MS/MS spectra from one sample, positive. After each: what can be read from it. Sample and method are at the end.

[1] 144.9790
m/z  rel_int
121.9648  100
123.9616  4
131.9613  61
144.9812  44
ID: Likely inorganic or metal-containing ion. It comes off at 9.7 min.

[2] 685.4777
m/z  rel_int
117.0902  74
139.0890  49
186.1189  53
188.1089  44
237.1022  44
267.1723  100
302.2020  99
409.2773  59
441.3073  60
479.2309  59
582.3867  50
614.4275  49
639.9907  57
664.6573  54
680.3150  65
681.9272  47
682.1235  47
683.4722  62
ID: Best ion formula, uncertain: C36H71NaO8P+. It comes off at 9.8 min.

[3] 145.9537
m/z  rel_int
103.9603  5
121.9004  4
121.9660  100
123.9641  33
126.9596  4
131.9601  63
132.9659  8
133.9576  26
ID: Likely inorganic or metal-containing ion. It comes off at 9.8 min.

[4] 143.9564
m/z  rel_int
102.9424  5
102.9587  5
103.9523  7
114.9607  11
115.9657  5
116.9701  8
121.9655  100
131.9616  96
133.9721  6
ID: Likely inorganic or metal-containing ion. It comes off at 9.9 min.

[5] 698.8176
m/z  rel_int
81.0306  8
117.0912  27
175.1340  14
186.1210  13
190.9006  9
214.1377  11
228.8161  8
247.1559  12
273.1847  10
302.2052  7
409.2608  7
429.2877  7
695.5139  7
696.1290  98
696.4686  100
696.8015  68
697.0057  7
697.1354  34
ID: Fragments with one fitting formula: 117.0912 C6H13O2+. Formula: undetermined. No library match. It comes off at 10.0 min.

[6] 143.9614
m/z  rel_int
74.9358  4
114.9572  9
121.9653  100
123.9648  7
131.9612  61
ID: Probably not a sample metabolite as such: iron adduct ion, FeC2H4N2O2+. A better scan would help confirm this. It comes off at 10.0 min.

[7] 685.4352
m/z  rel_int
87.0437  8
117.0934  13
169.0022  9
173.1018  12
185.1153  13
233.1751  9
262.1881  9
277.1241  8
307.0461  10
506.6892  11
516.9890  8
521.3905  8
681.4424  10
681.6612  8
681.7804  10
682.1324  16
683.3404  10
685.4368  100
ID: The ion is C42H63NaO4P+. Another ion of the same compound would help confirm this. It comes off at 10.0 min.

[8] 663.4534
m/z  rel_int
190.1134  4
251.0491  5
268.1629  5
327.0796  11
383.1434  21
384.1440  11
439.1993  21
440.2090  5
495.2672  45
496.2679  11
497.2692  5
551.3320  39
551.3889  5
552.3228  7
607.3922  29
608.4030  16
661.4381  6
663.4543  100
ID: The ion is C42H64O4P+. A better scan would help confirm this. It comes off at 10.0 min.

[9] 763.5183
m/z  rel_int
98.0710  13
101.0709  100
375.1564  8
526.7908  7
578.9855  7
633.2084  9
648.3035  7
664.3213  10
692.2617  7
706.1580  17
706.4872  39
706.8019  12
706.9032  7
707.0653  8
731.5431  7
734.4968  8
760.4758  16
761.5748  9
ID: Fragments with one fitting formula: 101.0709 C4H9N2O+, 98.0710 C4H8N3+. Formula: undetermined. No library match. It comes off at 10.0 min.

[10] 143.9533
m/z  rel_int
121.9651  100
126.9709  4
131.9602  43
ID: Likely inorganic or metal-containing ion. It comes off at 10.1 min.

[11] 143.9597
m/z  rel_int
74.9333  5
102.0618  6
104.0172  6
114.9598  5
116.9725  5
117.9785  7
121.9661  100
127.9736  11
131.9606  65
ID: Likely inorganic or metal-containing ion. It comes off at 10.1 min.

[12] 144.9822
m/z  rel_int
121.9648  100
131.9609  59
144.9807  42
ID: Likely inorganic or metal-containing ion. It comes off at 10.2 min.

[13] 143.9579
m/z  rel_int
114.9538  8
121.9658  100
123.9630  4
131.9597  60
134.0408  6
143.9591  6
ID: Likely inorganic or metal-containing ion. A better scan would help confirm this. It comes off at 10.2 min.

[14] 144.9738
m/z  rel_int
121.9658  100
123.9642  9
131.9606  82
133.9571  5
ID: Likely inorganic or metal-containing ion. It comes off at 10.2 min.

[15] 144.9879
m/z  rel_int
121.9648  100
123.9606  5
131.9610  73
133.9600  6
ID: Likely inorganic or metal-containing ion. It comes off at 10.4 min.
